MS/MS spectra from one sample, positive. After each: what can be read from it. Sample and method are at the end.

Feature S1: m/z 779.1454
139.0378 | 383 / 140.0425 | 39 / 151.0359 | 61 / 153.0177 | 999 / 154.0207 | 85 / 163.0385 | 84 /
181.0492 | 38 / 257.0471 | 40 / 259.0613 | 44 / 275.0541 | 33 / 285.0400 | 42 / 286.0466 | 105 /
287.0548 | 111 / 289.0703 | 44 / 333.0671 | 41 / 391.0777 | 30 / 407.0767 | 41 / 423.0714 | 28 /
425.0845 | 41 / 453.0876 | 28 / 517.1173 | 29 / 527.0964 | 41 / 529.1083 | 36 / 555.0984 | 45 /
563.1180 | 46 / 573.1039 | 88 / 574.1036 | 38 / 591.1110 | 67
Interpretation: Ion C37H31O19+, likely [M+H]+ of C37H30O19; structure open. Retention time: 168 s.
Candidates for C37H30O19 [M+H]+, with the chance of each: O=C(OC1Cc2c(O)cc(O)cc2OC1C1=CC(=O)C2(O)Oc3c(O)c(O)cc(C4Oc5cc(O)cc(O)c5CC4O)c3C1C2(O)O)c1cc(O)c(O)c(O)c1 (6%); O=C(OC1Cc2c(O)cc(O)cc2OC1c1cc(O)c(O)c2c1C1C(C3Oc4cc(O)cc(O)c4CC3O)=CC(=O)C(O)(O2)C1(O)O)c1cc(O)c(O)c(O)c1 (5%); something else (89%)
Peaks: 139.0378 C7H7O3+; 153.0177 C7H5O4+; 163.0385 C9H7O3+; 259.0613 C14H11O5+; 285.0400 C15H9O6+; 287.0548 C15H11O6+; 289.0703 C15H13O6+; 425.0845 C22H17O9+; 555.0984 C23H23O16+; 591.1110 C30H23O13+

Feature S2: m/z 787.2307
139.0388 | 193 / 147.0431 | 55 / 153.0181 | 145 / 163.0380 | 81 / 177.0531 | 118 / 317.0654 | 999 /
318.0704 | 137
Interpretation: Tentatively COc1cc(-c2oc3cc(OC4OC(COC5OC(C)C(O)C(O)C5O)C(O)C(O)C4O)cc(O)c3c(=O)c2OC2OC(CO)C(O)C(O)C2O)ccc1O or a related isomer (C34H42O21, [M+H]+). Retention time: 233 s.
Peaks: 139.0388 C7H7O3+; 147.0431 C9H7O2+; 153.0181 C7H5O4+; 163.0380 C9H7O3+; 177.0531 C10H9O3+; 317.0654 C16H13O7+

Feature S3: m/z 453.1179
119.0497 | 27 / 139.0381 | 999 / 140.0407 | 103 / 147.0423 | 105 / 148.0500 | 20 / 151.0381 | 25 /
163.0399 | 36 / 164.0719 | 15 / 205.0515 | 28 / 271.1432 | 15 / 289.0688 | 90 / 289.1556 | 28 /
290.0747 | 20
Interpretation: Tentatively Epigallocatechin 3-O-p-coumarate, O=C(C=Cc1ccc(O)cc1)OC1Cc2c(O)cc(O)cc2OC1c1cc(O)c(O)c(O)c1 or a related isomer (C24H20O9, [M+H]+). Retention time: 249 s.
Candidates for C24H20O9 [M+H]+, with the chance of each: Epigallocatechin 3-O-p-coumarate, O=C(C=Cc1ccc(O)cc1)OC1Cc2c(O)cc(O)cc2OC1c1cc(O)c(O)c(O)c1 (38%); something else (62%)
Peaks: 139.0381 C7H7O3+; 147.0423 C9H7O2+; 289.0688 C15H13O6+

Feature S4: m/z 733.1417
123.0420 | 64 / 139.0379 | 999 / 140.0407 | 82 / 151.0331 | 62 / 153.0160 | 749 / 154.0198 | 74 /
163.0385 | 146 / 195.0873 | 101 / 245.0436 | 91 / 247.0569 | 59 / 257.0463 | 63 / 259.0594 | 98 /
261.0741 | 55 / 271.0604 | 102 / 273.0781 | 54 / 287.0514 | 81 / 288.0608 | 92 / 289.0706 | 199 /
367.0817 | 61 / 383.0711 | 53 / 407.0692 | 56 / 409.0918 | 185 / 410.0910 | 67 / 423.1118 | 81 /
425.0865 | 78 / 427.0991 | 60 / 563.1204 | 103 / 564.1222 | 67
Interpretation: Ion C36H29O17+, likely [M+H]+ of C36H28O17; structure open. Retention time: 215 s.
Candidates for C36H28O17 [M+H]+, with the chance of each: O=C(OC1Cc2c(O)cc(O)cc2OC1c1cc(O)c(O)c2c1C1C(C3Oc4cc(O)cc(O)c4CC3O)=CC(=O)C1(O)O2)c1cc(O)c(O)c(O)c1 (40%); O=C(OC1Cc2c(O)cc(O)cc2OC1c1cc(O)c(O)c2c1C1C(=O)C(O)=CC1(C1Oc3cc(O)cc(O)c3CC1O)O2)c1cc(O)c(O)c(O)c1 (10%); O=C(OC1Cc2c(O)cc(O)cc2OC1C12C=C(O)C(=O)C1c1c(C3Oc4cc(O)cc(O)c4CC3O)cc(O)c(O)c1O2)c1cc(O)c(O)c(O)c1 (8%); O=C(OC1Cc2c(O)cc(O)cc2OC1c1cc2c(c(O)c1O)OC1(O)C(=O)C=C(C3Oc4cc(O)cc(O)c4CC3O)C21)c1cc(O)c(O)c(O)c1 (6%); something else (36%)
Peaks: 139.0379 C7H7O3+; 163.0385 C9H7O3+; 245.0436 C13H9O5+; 247.0569 C13H11O5+; 259.0594 C14H11O5+; 261.0741 C14H13O5+; 271.0604 C15H11O5+; 287.0514 C15H11O6+; 289.0706 C15H13O6+; 367.0817 C20H15O7+; 409.0918 C22H17O8+; 425.0865 C22H17O9+; 427.0991 C22H19O9+; 563.1204 C29H23O12+

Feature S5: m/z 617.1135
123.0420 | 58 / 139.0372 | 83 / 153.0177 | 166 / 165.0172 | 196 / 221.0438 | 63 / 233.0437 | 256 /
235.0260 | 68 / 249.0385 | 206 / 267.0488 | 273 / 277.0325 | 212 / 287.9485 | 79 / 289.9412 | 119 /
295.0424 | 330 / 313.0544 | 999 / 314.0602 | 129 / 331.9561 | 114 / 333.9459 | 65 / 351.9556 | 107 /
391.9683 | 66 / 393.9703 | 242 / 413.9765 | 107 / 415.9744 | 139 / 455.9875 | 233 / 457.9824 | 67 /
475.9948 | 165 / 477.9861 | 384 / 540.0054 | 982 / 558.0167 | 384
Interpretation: Ion C28H25O16+, likely [M+H]+ of C28H24O16; structure open. Retention time: 180 s.

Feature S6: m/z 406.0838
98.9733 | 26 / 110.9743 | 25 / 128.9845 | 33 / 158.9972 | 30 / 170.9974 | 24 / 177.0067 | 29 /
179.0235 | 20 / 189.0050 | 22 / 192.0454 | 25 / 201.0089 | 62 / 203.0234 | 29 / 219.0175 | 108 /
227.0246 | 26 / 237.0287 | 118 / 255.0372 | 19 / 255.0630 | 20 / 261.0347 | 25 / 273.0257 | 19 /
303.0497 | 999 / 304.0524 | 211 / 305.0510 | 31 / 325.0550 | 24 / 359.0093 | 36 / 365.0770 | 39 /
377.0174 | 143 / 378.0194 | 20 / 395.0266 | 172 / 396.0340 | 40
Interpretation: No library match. Candidate ion formulas, none certain: C12H24NO10S2+ 0.22. Retention time: 216 s.

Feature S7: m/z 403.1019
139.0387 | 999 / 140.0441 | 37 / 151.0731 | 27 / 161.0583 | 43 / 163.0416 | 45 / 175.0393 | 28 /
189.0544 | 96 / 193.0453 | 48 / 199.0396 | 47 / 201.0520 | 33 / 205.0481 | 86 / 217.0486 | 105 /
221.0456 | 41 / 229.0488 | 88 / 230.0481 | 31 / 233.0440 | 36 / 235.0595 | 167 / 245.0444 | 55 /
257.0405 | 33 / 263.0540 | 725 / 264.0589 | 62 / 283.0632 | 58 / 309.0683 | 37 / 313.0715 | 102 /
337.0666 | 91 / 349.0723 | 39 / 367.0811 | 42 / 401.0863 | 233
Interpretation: Ion C20H19O9+, likely [M+H]+ of C20H18O9; structure open. Retention time: 247 s.
Peaks: 139.0387 C7H7O3+; 161.0583 C10H9O2+; 189.0544 C11H9O3+; 199.0396 C12H7O3+; 205.0481 C11H9O4+; 217.0486 C12H9O4+; 229.0488 C13H9O4+; 235.0595 C12H11O5+; 245.0444 C13H9O5+; 263.0540 C13H11O6+; 313.0715 C17H13O6+ (loss of C3H6O3); 337.0666 C19H13O6+ (loss of CH6O3); 367.0811 C20H15O7+ (loss of 2 H2O)

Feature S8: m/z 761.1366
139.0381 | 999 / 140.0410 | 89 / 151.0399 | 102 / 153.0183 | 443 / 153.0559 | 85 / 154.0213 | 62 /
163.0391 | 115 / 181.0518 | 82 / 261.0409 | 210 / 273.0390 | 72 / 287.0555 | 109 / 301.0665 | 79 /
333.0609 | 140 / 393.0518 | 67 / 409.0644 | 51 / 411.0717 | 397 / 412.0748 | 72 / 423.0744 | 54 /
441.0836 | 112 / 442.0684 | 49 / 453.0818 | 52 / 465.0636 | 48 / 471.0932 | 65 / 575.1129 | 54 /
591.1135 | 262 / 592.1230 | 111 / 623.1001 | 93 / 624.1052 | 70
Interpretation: Best ion formula, uncertain: C37H29O18+. Retention time: 239 s.
Candidates for C37H28O18 [M+H]+, with the chance of each: O=C(OC1Cc2c(O)cc3c(c2OC1c1cc(O)c(O)c(O)c1)C1c2c(O)cc(O)cc2OC(c2cc(O)c(O)c(O)c2)(O3)C1O)c1cc(O)c(O)c(O)c1 (34%); Theacitrin A, O=C1C(O)=CC2(C3Oc4cc(O)cc(O)c4CC3OC(=O)c3cc(O)c(O)c(O)c3)C(=C1O)C(=O)C1(O)C(=O)C=C(C3Oc4cc(O)cc(O)c4CC3O)C12 (8%); something else (58%)
Peaks: 139.0381 C7H7O3+; 153.0183 C7H5O4+; 163.0391 C9H7O3+; 273.0390 C14H9O6+; 287.0555 C15H11O6+; 333.0609 C16H13O8+; 465.0636 C20H17O13+; 575.1129 C30H23O12+; 591.1135 C30H23O13+; 623.1001 C30H23O15+

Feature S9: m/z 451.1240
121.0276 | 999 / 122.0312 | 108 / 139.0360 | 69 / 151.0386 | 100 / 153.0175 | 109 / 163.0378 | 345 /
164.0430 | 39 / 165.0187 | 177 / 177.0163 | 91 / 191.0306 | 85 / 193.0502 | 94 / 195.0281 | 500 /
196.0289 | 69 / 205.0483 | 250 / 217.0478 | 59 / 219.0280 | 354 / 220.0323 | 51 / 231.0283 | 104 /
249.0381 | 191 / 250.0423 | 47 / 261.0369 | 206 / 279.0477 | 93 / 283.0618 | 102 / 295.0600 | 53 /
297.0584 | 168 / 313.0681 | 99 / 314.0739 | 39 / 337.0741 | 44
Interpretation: Tentatively 6C-glucosyl-2-hydroxynaringenin, O=C(CC(=O)c1c(O)cc(O)c(C2OC(CO)C(O)C(O)C2O)c1O)c1ccc(O)cc1 (C21H22O11, [M+H]+). Retention time: 196 s.
Candidates for C21H22O11 [M+H]+, with the chance of each: 6C-glucosyl-2-hydroxynaringenin, O=C(CC(=O)c1c(O)cc(O)c(C2OC(CO)C(O)C(O)C2O)c1O)c1ccc(O)cc1 (56%); O=C1CC(O)(c2ccc(O)cc2)Oc2c1c(O)cc(O)c2C1OC(CO)C(O)C(O)C1O (5%); something else (39%)
Peaks: 121.0276 C7H5O2+; 151.0386 C8H7O3+; 153.0175 C7H5O4+; 163.0378 C9H7O3+; 165.0187 C8H5O4+; 177.0163 C9H5O4+; 193.0502 C10H9O4+; 195.0281 C9H7O5+; 205.0483 C11H9O4+; 217.0478 C12H9O4+; 219.0280 C11H7O5+; 231.0283 C12H7O5+; 249.0381 C12H9O6+; 261.0369 C13H9O6+; 279.0477 C13H11O7+; 297.0584 C13H13O8+; 313.0681 C17H13O6+; 337.0741 C12H17O11+

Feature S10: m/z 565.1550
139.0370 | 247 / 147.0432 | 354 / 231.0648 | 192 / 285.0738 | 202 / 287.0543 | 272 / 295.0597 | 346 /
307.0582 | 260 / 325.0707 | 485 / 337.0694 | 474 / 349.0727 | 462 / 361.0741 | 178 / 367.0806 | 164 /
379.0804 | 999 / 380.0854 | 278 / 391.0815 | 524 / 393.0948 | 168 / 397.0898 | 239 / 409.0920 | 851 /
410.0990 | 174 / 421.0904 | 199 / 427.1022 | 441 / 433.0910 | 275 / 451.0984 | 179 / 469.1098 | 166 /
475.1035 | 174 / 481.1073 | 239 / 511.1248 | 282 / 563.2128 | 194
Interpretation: Composition C26H29O14+; not identified further. Retention time: 203 s.
Peaks: 139.0370 C7H7O3+; 147.0432 C9H7O2+; 231.0648 C13H11O4+; 285.0738 C16H13O5+; 287.0543 C15H11O6+; 295.0597 C17H11O5+; 307.0582 C18H11O5+; 325.0707 C18H13O6+; 337.0694 C19H13O6+; 349.0727 C13H17O11+; 361.0741 C14H17O11+; 367.0806 C20H15O7+; 397.0898 C21H17O8+; 421.0904 C23H17O8+; 427.1022 C22H19O9+; 433.0910 C24H17O8+; 451.0984 C24H19O9+; 469.1098 C24H21O10+ (loss of C2H8O4); 481.1073 C25H21O10+ (loss of CH8O4); 511.1248 C26H23O11+ (loss of 3 H2O)

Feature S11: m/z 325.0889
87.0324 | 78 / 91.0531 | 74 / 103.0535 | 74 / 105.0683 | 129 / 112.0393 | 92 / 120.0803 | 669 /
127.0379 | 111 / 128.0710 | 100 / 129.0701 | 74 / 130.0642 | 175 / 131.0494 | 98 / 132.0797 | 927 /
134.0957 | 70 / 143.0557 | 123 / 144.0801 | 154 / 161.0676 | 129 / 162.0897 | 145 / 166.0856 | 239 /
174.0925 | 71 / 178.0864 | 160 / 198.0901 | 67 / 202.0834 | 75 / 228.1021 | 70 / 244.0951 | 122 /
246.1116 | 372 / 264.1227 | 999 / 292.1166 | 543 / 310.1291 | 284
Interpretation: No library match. Formula: undetermined. Low-mass fragments fit 144.0801 C10H10N+, 129.0701 C10H9+, 128.0710 C6H10NO2+, 120.0803 C8H10N+, 112.0393 C5H6NO2+. Retention time: 29 s.

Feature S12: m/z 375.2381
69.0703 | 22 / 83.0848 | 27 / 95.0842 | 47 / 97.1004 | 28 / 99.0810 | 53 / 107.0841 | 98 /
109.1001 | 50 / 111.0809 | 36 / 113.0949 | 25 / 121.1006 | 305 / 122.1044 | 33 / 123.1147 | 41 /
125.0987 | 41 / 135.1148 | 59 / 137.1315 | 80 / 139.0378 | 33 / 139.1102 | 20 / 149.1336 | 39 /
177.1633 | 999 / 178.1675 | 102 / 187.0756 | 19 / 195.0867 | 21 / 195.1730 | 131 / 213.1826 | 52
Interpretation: Tentatively Tsangane L 3-glucoside, CC1=C(CCC(C)O)C(C)(C)CC(OC2OC(CO)C(O)C(O)C2O)C1 or a related isomer (C19H34O7, [M+H]+). Retention time: 234 s.
Candidates for C19H34O7 [M+H]+, with the chance of each: Tsangane L 3-glucoside, CC1=C(CCC(C)O)C(C)(C)CC(OC2OC(CO)C(O)C(O)C2O)C1 (34%); CC1=C(CCC(C)OC2OC(CO)C(O)C(O)C2O)C(C)(C)CC(O)C1 (12%); something else (54%)
Peaks: 95.0842 C7H11+; 99.0810 C6H11O+; 107.0841 C8H11+; 109.1001 C8H13+; 121.1006 C9H13+; 135.1148 C10H15+; 137.1315 C10H17+; 177.1633 C13H21+; 195.1730 C13H23O+; 213.1826 C13H25O2+

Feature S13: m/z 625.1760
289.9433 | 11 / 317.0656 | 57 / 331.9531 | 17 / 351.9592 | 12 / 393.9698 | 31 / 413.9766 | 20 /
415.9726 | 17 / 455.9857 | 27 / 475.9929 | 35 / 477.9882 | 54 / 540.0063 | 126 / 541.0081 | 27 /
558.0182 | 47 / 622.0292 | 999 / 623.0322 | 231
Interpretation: Composition C28H33O16+; not identified further. Much of the strong signal is not assigned to this ion. Retention time: 239 s.

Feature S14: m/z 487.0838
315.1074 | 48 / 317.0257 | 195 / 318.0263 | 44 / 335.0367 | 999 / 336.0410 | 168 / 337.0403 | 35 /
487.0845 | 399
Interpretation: Best ion formula, uncertain: C21H20NaO12+. Retention time: 33 s.

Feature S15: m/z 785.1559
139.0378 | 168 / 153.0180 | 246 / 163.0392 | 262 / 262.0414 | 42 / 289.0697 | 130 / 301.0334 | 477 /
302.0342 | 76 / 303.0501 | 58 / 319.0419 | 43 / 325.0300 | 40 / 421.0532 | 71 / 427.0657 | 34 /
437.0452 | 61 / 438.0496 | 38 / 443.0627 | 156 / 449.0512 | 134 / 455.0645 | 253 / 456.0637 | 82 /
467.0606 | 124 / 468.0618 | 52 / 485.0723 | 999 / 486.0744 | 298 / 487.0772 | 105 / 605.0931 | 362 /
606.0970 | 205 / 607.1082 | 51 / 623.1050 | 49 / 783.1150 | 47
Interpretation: Ion C36H33O20+, likely [M+H]+ of C36H32O20; structure open. Retention time: 196 s.
Candidates for C36H32O20 [M+H]+, with the chance of each: Desgalloyl theaflavonin, O=c1c(OC2OC(CO)C(O)C(O)C2O)c(-c2cc(O)c(O)c(O)c2-c2c(C3Oc4cc(O)cc(O)c4CC3O)cc(O)c(O)c2O)oc2cc(O)cc(O)c12 (34%); something else (66%)
Peaks: 139.0378 C7H7O3+; 153.0180 C7H5O4+; 163.0392 C9H7O3+; 289.0697 C15H13O6+; 301.0334 C15H9O7+; 303.0501 C15H11O7+; 319.0419 C15H11O8+; 421.0532 C22H13O9+; 437.0452 C22H13O10+; 455.0645 C15H19O16+

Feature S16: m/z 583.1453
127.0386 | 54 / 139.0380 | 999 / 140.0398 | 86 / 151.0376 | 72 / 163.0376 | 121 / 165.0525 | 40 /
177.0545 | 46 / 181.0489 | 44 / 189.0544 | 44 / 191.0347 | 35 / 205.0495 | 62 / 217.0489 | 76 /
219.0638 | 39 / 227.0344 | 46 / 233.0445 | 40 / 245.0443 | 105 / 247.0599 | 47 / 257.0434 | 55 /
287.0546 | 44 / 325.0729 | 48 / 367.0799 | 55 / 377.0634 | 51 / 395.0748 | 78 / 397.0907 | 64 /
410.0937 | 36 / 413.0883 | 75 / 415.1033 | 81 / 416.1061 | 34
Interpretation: Ion C29H27O13+, likely [M+H]+ of C29H26O13; structure open. Retention time: 178 s.
Peaks: 127.0386 C6H7O3+; 139.0380 C7H7O3+; 151.0376 C8H7O3+; 163.0376 C9H7O3+; 177.0545 C10H9O3+; 181.0489 C9H9O4+; 189.0544 C11H9O3+; 205.0495 C11H9O4+; 217.0489 C12H9O4+; 227.0344 C13H7O4+; 233.0445 C12H9O5+; 245.0443 C13H9O5+; 247.0599 C13H11O5+; 257.0434 C14H9O5+; 287.0546 C15H11O6+; 325.0729 C11H17O11+; 367.0799 C20H15O7+; 377.0634 C21H13O7+; 395.0748 C21H15O8+; 397.0907 C21H17O8+; 413.0883 C21H17O9+; 415.1033 C21H19O9+

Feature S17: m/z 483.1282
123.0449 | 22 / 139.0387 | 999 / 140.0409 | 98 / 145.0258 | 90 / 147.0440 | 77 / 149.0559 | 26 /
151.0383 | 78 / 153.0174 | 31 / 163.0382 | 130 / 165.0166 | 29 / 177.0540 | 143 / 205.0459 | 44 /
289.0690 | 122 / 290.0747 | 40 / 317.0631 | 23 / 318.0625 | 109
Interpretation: Tentatively Epigallocatechin-3-O-ferulate, COc1cc(C=CC(=O)OC2Cc3c(O)cc(O)cc3OC2c2cc(O)c(O)c(O)c2)ccc1O or a related isomer (C25H22O10, [M+H]+). Retention time: 253 s.
Candidates for C25H22O10 [M+H]+, with the chance of each: Epigallocatechin-3-O-ferulate, COc1cc(C=CC(=O)OC2Cc3c(O)cc(O)cc3OC2c2cc(O)c(O)c(O)c2)ccc1O (36%); something else (64%)
Peaks: 139.0387 C7H7O3+; 147.0440 C9H7O2+; 151.0383 C8H7O3+; 163.0382 C9H7O3+; 177.0540 C10H9O3+; 289.0690 C15H13O6+

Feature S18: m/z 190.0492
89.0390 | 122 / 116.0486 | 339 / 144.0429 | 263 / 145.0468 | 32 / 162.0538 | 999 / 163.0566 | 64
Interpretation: [M+H]+ of C10H7NO3, probably Kynurenic acid, O=C(O)c1cc(=O)c2ccccc2[nH]1. Likely class: Quinolines and derivatives. Retention time: 79 s.
Candidates for C10H7NO3 [M+H]+, with the chance of each: Kynurenic acid, O=C(O)c1cc(=O)c2ccccc2[nH]1 (79%); 8-hydroxy-2-quinolinecarboxylic acid, O=C(O)c1ccc2cccc(O)c2n1 (5%); something else (16%)
Peaks: 89.0390 C7H5+; 116.0486 C8H6N+ (loss of C2H2O3); 144.0429 C9H6NO+ (loss of CH2O2); 162.0538 C9H8NO2+ (loss of CO)

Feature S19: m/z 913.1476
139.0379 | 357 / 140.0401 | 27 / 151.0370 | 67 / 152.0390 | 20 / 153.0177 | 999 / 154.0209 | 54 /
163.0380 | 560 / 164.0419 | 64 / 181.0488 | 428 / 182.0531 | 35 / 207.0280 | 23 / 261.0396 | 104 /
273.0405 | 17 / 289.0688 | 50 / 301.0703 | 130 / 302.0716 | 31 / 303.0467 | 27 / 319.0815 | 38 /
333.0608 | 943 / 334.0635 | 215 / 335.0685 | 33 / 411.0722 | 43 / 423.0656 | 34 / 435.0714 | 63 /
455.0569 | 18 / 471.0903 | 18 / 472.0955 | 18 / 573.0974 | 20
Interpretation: Best ion formula, uncertain: C44H33O22+. Retention time: 238 s.
Candidates for C44H32O22 [M+H]+, with the chance of each: O=C1C(O)=CC2(C3Oc4cc(O)cc(O)c4CC3OC(=O)c3cc(O)c(O)c(O)c3)C(=C1O)C(=O)C1(O)C(=O)C=C(C3Oc4cc(O)cc(O)c4CC3OC(=O)c3cc(O)c(O)c(O)c3)C12 (21%); O=C1OC2Cc3c(O)cc(O)c(c3OC2c2cc(O)c(O)c(O)c2)C2c3c(O)cc(O)cc3OC(c3cc(O)c(O)c(O)c3Oc3cc1cc(O)c3O)C2OC(=O)c1cc(O)c(O)c(O)c1 (9%); O=C(OC1Cc2c(O)cc3c(c2OC1c1cc(O)c(O)c(O)c1)C1c2c(O)cc(O)cc2OC(c2cc(O)c(O)c(O)c2)(O3)C1OC(=O)c1cc(O)c(O)c(O)c1)c1cc(O)c(O)c(O)c1 (8%); O=C(OC1Cc2c(O)cc(O)cc2OC1C1=CC(=O)C2(O)C(=O)c3c(C4Oc5cc(O)cc(O)c5CC4OC(=O)c4cc(O)c(O)c(O)c4)cc(O)c(O)c3OC12)c1cc(O)c(O)c(O)c1 (6%); something else (56%)
Peaks: 139.0379 C7H7O3+; 151.0370 C8H7O3+; 153.0177 C7H5O4+; 163.0380 C9H7O3+; 181.0488 C9H9O4+; 261.0396 C13H9O6+; 289.0688 C15H13O6+; 301.0703 C16H13O6+; 333.0608 C16H13O8+

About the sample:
Source given for the study: food metagenome
Mass spectrometer: maXis
Method: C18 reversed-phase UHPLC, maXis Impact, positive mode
Extract: ethanol
Material: Black tea
Project: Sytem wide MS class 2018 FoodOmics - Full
Keywords: GFOP, MS course project, food, beverage, tomato, tea
